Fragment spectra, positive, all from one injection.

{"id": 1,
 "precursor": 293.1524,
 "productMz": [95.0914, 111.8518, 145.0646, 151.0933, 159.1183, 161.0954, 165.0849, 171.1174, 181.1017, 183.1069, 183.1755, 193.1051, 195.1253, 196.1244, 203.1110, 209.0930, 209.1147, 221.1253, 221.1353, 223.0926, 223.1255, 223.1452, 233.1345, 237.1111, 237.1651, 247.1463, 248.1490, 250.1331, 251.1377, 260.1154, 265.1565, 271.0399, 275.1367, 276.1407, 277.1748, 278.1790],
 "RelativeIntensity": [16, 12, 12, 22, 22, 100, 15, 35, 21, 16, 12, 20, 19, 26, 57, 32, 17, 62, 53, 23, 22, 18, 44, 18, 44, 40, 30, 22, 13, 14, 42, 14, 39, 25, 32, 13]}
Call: Losses from the precursor: CO to 265.1565, CH2O2 to 247.1463. No formula scored well. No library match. RT = 4.0 min

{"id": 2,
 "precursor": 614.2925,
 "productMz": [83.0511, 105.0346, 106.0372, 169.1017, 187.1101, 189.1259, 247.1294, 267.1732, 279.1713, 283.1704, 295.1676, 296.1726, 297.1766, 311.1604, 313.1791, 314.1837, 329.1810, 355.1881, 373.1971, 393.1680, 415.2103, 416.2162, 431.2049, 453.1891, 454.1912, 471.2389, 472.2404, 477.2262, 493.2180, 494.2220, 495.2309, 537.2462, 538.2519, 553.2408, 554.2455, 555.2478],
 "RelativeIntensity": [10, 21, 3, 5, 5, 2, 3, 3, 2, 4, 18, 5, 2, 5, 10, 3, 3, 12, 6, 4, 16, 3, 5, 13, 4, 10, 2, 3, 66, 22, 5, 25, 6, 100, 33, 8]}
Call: Ion formula probably C33H44NO10+. RT = 4.4 min.
Fragment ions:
105.0346 C7H5O+
169.1017 C13H13+
187.1101 C13H15O+
295.1676 C20H23O2+
311.1604 C20H23O3+
313.1791 C20H25O3+
355.1881 C22H27O4+
373.1971 C22H29O5+
393.1680 C24H25O5+
415.2103 C24H31O6+
431.2049 C24H31O7+
453.1891 C26H29O7+
471.2389 C27H35O7+
493.2180 C29H33O7+
537.2462 C31H37O8+
553.2408 C31H37O9+

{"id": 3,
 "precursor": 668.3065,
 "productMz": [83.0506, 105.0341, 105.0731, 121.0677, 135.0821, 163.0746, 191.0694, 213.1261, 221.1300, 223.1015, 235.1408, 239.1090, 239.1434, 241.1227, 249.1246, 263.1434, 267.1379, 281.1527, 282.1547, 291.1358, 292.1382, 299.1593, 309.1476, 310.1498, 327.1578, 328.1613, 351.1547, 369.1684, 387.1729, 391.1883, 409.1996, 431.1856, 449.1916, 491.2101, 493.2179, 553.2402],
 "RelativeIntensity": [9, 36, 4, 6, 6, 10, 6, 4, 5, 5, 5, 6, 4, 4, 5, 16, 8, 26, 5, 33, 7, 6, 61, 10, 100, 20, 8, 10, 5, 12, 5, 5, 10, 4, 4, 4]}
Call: Ion C36H46NO11+, likely [M+NH4]+ of C36H42O11; structure open. RT = 4.2 min.
Fragment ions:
83.0506 C5H7O+
105.0341 C7H5O+
135.0821 C9H11O+
163.0746 C10H11O2+
191.0694 C11H11O3+
213.1261 C15H17O+
221.1300 C17H17+
239.1090 C16H15O2+
239.1434 C17H19O+
241.1227 C16H17O2+
249.1246 C18H17O+
263.1434 C19H19O+
267.1379 C18H19O2+
281.1527 C19H21O2+
291.1358 C20H19O2+
309.1476 C20H21O3+
327.1578 C20H23O4+
351.1547 C22H23O4+
369.1684 C22H25O5+
391.1883 C25H27O4+
409.1996 C25H29O5+
449.1916 C27H29O6+
491.2101 C29H31O7+
493.2179 C29H33O7+
553.2402 C31H37O9+

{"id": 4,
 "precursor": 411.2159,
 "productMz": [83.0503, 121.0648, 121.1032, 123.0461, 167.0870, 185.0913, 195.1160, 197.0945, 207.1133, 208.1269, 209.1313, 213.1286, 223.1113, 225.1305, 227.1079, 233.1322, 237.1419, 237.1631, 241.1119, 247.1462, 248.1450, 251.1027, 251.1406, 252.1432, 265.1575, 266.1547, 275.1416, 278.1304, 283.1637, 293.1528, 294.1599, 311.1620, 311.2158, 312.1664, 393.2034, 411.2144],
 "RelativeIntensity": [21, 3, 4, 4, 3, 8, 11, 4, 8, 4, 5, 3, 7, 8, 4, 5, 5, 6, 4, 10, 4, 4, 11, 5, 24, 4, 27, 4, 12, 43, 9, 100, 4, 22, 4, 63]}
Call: Ion formula probably C25H31O5+. RT = 4.0 min.
Fragment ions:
83.0503 C5H7O+
195.1160 C15H15+
209.1313 C16H17+
223.1113 C16H15O+
233.1322 C18H17+
237.1631 C18H21+
247.1462 C19H19+
251.1406 C18H19O+
265.1575 C19H21O+
275.1416 C20H19O+
293.1528 C20H21O2+
311.1620 C20H23O3+
393.2034 C25H29O4+
411.2144 precursor

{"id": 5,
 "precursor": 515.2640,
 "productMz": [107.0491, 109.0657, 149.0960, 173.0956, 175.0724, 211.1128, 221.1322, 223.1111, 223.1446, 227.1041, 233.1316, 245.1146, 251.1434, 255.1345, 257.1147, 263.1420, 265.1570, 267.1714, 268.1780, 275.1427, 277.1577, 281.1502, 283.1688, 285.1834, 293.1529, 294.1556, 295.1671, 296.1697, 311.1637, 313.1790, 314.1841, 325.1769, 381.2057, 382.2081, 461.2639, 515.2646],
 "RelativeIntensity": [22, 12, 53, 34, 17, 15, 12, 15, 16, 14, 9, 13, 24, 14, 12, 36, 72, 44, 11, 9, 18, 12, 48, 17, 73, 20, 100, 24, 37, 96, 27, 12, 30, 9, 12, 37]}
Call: Ion formula probably C29H39O8+. This scan alone may not settle the call. RT = 4.5 min.
Fragment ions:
107.0491 C7H7O+
109.0657 C7H9O+
149.0960 C10H13O+
173.0956 C12H13O+
211.1128 C15H15O+
221.1322 C17H17+
223.1111 C16H15O+
227.1041 C15H15O2+
233.1316 C18H17+
245.1146 C15H17O3+
251.1434 C18H19O+
255.1345 C17H19O2+
257.1147 C16H17O3+
263.1420 C19H19O+
265.1570 C19H21O+
267.1714 C19H23O+
275.1427 C20H19O+
277.1577 C20H21O+
281.1502 C19H21O2+
283.1688 C19H23O2+
285.1834 C19H25O2+
293.1529 C20H21O2+
295.1671 C20H23O2+
311.1637 C20H23O3+
313.1790 C20H25O3+
325.1769 C21H25O3+
381.2057 C24H29O4+
515.2646 precursor

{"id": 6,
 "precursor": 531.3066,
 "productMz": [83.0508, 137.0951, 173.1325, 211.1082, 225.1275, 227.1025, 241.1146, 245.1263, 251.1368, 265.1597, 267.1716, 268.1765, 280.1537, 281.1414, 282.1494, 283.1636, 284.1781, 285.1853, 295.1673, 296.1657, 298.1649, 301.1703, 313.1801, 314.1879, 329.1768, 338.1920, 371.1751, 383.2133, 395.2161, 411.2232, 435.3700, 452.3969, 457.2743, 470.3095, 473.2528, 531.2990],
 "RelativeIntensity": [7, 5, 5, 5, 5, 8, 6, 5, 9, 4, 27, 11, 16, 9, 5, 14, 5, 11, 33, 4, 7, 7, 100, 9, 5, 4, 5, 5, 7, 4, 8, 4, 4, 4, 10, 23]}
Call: Ion formula probably C29H43N2O7+. This ion alone may not settle the call. RT = 4.4 min.
Fragment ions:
83.0508 C5H7O+
137.0951 C9H13O+
173.1325 C13H17+
211.1082 C10H15N2O3+
225.1275 C16H17O+
227.1025 C10H15N2O4+
245.1263 C14H17N2O2+
251.1368 C13H19N2O3+
265.1597 C19H21O+
280.1537 C15H22NO4+
282.1494 C18H20NO2+
283.1636 C14H23N2O4+
285.1853 C19H25O2+
298.1649 C15H24NO5+
313.1801 C20H25O3+
329.1768 C20H25O4+
338.1920 C18H28NO5+
395.2161 C20H31N2O6+
473.2528 C27H37O7+

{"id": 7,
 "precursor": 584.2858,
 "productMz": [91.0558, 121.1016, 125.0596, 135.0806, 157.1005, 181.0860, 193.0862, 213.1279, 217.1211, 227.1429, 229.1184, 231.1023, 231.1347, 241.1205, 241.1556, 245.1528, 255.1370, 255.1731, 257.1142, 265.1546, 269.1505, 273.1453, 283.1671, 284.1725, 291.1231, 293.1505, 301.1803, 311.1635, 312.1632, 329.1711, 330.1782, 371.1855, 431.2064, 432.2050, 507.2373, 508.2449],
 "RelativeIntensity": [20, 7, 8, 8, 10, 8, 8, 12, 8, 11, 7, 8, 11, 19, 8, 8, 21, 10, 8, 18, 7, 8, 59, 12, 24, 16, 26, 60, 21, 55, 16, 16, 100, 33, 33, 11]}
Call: By mass alone: 121.1016 C9H13+. Tentative formulas, best first: C32H42NO9+ (score 0.18, explains 100%). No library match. RT = 4.3 min

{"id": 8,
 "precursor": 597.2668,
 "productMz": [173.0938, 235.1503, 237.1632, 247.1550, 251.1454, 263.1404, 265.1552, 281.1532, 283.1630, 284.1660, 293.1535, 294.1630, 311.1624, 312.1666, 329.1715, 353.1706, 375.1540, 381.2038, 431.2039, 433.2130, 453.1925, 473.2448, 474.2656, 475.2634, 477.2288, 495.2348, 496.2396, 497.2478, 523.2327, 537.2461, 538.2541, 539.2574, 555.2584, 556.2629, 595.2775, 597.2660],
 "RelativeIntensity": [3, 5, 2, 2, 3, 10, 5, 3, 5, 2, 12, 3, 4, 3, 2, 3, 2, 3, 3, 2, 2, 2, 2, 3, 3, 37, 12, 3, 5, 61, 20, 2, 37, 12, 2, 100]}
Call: Ion C31H42NaO10+, likely [M+Na]+ of C31H42O10; structure open. RT = 4.5 min.
Fragment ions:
235.1503 C18H19+
251.1454 C18H19O+
283.1630 C17H24NaO2+
537.2461 C29H38NaO8+
597.2660 precursor

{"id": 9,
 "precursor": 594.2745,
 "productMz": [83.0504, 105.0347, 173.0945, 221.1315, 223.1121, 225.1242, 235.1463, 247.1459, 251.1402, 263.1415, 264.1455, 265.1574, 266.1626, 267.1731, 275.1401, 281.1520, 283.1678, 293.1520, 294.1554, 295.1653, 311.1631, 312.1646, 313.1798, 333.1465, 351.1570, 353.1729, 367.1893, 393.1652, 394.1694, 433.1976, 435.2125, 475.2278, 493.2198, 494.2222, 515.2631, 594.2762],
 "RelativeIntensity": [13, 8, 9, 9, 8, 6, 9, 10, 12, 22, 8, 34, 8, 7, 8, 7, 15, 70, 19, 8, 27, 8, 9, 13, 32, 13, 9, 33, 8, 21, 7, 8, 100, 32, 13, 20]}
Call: Ion formula probably C31H41NNaO9+. This ion alone may not settle the call. RT = 4.7 min.
Fragment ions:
83.0504 C5H7O+
105.0347 C7H5O+
223.1121 C16H15O+
225.1242 C14H18NaO+

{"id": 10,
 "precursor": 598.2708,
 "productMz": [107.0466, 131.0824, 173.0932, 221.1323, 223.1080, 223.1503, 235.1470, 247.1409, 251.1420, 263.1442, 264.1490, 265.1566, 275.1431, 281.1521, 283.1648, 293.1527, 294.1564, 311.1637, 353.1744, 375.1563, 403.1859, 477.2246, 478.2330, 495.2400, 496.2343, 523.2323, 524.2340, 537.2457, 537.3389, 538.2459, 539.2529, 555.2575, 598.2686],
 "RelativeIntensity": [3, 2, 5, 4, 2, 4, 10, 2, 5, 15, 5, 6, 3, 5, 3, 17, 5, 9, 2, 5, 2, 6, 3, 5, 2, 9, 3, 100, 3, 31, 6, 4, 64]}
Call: Ion C31H42NaO10+, likely [M+Na]+ of C31H42O10; structure open. What was isolated is the M+1 isotope of that ion. RT = 4.6 min

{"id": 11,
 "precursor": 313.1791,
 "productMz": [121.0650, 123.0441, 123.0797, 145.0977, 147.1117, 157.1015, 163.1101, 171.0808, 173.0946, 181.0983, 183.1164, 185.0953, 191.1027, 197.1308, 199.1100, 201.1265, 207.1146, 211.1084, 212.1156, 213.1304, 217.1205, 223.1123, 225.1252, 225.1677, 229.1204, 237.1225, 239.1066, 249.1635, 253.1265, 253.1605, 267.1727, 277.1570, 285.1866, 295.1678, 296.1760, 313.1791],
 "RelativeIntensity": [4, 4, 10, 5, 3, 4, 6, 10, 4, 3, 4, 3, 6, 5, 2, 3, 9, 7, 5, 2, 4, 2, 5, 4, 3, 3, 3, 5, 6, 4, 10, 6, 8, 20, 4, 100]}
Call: Ion formula probably C20H25O3+. This scan alone may not settle the call. RT = 4.3 min.
Fragment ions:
121.0650 C8H9O+
123.0441 C7H7O2+
123.0797 C8H11O+
157.1015 C12H13+
163.1101 C11H15O+
171.0808 C12H11O+
173.0946 C12H13O+
183.1164 C14H15+
185.0953 C13H13O+
197.1308 C15H17+
199.1100 C14H15O+
201.1265 C14H17O+
207.1146 C16H15+
217.1205 C14H17O2+
223.1123 C16H15O+
225.1252 C16H17O+
229.1204 C15H17O2+
239.1066 C16H15O2+
249.1635 C19H21+
253.1605 C18H21O+
267.1727 C19H23O+
277.1570 C20H21O+
285.1866 C19H25O2+
295.1678 C20H23O2+
313.1791 precursor

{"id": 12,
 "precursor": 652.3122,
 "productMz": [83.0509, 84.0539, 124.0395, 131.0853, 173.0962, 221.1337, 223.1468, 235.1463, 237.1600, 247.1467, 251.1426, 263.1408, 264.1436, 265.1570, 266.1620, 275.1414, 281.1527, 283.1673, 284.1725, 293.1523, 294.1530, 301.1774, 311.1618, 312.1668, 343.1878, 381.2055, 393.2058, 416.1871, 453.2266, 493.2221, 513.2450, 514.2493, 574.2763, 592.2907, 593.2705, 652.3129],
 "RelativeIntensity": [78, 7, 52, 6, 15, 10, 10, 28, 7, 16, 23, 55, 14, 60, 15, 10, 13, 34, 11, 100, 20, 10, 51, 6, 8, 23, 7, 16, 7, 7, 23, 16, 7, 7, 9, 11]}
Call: By mass alone: 83.0509 C5H7O+. Tentative formulas, best first: C36H46NO10+ (score 0.13, explains 100%); C29H51NO13P+ (score 0.09, explains 100%). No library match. RT = 4.6 min

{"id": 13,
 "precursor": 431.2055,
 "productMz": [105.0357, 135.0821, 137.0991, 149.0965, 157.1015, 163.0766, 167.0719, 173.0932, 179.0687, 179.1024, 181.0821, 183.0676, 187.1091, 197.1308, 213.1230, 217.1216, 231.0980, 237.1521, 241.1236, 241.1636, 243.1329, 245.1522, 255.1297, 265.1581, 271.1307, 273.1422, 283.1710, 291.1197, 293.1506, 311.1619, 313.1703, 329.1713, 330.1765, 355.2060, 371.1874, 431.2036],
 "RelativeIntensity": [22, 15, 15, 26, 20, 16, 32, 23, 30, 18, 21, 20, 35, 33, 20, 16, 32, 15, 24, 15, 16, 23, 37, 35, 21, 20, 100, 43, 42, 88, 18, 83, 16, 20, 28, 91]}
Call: Ion formula probably C24H31O7+. RT = 4.1 min.
Fragment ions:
135.0821 C9H11O+
149.0965 C10H13O+
157.1015 C12H13+
163.0766 C10H11O2+
167.0719 C9H11O3+
179.0687 C10H11O3+
197.1308 C15H17+
217.1216 C14H17O2+
241.1236 C16H17O2+
245.1522 C16H21O2+
265.1581 C19H21O+
271.1307 C17H19O3+
283.1710 C19H23O2+
291.1197 C16H19O5+
293.1506 C20H21O2+
311.1619 C20H23O3+
329.1713 C20H25O4+
371.1874 C22H27O5+
431.2036 precursor

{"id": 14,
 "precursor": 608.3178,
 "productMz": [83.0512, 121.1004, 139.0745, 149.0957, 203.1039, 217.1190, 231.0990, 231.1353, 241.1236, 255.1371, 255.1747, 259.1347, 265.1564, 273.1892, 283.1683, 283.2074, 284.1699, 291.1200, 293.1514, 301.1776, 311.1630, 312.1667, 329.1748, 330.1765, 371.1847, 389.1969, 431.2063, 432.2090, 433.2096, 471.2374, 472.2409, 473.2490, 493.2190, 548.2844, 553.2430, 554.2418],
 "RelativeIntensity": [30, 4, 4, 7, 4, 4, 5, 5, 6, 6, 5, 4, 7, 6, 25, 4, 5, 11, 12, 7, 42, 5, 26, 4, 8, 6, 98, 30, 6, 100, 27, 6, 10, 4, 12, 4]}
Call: Tentative formulas, best first: C28H51NO11P+ (score 0.15, explains 87%). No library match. RT = 4.2 min

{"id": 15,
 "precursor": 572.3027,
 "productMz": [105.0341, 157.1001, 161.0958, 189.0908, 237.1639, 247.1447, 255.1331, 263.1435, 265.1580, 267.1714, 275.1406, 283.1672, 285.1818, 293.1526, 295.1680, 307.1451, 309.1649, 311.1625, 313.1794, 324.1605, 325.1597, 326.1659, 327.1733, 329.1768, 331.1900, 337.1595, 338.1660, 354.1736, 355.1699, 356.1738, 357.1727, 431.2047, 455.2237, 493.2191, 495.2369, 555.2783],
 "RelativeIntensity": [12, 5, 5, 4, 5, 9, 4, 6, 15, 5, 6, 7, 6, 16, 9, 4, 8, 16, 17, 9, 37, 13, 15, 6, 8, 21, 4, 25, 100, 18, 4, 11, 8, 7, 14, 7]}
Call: Tentative formulas, best first: C35H42NO6+ (score 0.19, explains 96%). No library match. RT = 4.0 min

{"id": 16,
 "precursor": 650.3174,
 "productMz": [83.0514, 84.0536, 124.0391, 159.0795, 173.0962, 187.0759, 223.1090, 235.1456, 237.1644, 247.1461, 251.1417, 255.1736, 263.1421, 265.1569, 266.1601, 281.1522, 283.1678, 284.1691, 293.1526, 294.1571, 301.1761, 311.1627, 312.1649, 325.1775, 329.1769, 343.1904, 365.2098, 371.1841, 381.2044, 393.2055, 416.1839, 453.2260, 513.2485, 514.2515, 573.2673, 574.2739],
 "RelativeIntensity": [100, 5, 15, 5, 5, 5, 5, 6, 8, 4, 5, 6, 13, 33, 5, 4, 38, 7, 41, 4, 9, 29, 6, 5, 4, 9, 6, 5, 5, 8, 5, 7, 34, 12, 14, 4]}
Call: Ion C33H48NO12+, likely [M+NH4]+ of C33H44O12; structure open. RT = 4.6 min.
Fragment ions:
159.0795 C11H11O+
173.0962 C12H13O+
187.0759 C12H11O2+
223.1090 C16H15O+
235.1456 C18H19+
237.1644 C18H21+
247.1461 C19H19+
251.1417 C18H19O+
255.1736 C18H23O+
263.1421 C19H19O+
265.1569 C19H21O+
283.1678 C19H23O2+
293.1526 C20H21O2+
301.1761 C19H25O3+
311.1627 C20H23O3+
325.1775 C21H25O3+
343.1904 C21H27O4+
365.2098 C24H29O3+
371.1841 C22H27O5+
381.2044 C24H29O4+
393.2055 C25H29O4+
453.2260 C27H33O6+
513.2485 C29H37O8+
573.2673 C31H41O10+

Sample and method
Sample origin: Euphorbia segetalis
Acquired on: Maxis II q-TOF
Preparation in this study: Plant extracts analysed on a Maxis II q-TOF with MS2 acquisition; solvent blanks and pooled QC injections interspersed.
Material: stem
Title: Various plant parts
Keywords: Euphorbia, LC-MS
